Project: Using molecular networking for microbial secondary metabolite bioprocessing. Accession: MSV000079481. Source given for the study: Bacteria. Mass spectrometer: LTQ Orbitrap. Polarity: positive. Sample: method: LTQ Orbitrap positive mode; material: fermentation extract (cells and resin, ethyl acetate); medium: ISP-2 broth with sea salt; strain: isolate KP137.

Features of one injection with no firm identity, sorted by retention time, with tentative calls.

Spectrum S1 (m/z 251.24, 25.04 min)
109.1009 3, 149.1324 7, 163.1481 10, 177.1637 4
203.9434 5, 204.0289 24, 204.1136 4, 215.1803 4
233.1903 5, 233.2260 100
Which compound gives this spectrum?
No confident match or formula.

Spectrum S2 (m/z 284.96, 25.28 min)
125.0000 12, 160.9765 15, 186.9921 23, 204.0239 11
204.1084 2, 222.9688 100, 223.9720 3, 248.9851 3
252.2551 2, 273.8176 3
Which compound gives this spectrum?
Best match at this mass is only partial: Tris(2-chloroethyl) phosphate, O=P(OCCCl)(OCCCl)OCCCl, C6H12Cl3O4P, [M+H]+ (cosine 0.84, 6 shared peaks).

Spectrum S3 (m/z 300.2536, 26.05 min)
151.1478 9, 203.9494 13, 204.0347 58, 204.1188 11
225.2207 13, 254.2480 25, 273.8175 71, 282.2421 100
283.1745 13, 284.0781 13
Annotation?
By mass alone: 151.1478 C11H19+.

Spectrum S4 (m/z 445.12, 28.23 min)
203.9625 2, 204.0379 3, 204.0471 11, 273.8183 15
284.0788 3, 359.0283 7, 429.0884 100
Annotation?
Reads as siloxane background ion. Confidence 0.95.

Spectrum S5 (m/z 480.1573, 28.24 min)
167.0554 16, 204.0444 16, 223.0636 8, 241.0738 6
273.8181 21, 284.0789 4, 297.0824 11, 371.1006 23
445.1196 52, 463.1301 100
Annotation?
Unassigned.

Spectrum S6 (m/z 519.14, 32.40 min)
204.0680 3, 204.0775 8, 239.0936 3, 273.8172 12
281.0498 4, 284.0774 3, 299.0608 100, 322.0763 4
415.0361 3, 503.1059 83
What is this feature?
Reads as siloxane background ion. Confidence 0.95.

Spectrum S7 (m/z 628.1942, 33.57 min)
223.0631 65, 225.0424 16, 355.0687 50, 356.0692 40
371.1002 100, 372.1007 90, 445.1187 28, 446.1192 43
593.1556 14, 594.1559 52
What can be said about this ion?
Reads as siloxane background ion. This scan alone may not settle the call. Confidence 0.86.

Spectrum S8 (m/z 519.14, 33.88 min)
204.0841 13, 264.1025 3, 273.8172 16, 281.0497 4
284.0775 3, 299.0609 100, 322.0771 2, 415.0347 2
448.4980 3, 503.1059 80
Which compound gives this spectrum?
Reads as siloxane background ion. Confidence 0.95.

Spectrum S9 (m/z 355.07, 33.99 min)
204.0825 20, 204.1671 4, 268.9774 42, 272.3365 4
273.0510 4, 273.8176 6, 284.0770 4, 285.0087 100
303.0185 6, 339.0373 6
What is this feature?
Reads as siloxane background ion. Confidence 0.95.

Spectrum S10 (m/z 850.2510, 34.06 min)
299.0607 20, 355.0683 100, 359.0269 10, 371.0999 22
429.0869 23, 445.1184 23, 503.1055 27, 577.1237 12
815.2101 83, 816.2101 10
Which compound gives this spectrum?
Reads as siloxane background ion. Confidence 0.95.

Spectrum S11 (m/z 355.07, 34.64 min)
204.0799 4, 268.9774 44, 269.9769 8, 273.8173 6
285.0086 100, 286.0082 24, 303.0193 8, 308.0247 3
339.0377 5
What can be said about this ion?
Reads as siloxane background ion. Confidence 0.95.

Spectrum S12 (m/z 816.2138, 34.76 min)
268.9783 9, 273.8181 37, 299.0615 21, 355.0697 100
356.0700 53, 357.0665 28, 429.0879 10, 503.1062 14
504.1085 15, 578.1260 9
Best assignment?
Reads as siloxane background ion. Confidence 0.95.

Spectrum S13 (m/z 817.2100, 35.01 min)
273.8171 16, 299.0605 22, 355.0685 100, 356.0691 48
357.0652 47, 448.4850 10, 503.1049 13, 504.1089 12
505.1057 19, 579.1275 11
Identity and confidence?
Reads as siloxane background ion. Confidence 0.95.

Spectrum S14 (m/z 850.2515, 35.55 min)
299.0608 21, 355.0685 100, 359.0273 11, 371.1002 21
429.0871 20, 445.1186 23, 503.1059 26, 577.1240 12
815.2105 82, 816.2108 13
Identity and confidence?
Reads as siloxane background ion. Confidence 0.95.

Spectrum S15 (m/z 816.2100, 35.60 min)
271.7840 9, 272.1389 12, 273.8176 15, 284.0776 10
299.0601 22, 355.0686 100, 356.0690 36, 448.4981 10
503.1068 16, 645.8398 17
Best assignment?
Reads as siloxane background ion. This scan alone may not settle the call. Confidence 0.90.

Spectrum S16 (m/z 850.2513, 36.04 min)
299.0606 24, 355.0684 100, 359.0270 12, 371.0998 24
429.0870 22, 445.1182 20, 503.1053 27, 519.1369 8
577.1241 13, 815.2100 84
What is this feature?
Reads as siloxane background ion. Confidence 0.95.

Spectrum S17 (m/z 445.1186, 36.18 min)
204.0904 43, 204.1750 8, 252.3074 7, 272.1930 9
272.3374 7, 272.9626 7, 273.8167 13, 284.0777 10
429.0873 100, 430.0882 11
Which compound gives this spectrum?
Reads as siloxane background ion. This scan alone may not settle the call. Confidence 0.88.

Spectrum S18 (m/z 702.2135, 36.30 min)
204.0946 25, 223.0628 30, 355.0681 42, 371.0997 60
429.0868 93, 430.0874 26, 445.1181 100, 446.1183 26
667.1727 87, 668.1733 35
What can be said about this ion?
Reads as siloxane background ion. Confidence 0.95.

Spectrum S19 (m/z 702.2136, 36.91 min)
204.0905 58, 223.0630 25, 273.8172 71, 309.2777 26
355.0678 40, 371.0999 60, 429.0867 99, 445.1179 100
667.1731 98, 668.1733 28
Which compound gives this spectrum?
Reads as siloxane background ion. Confidence 0.95.
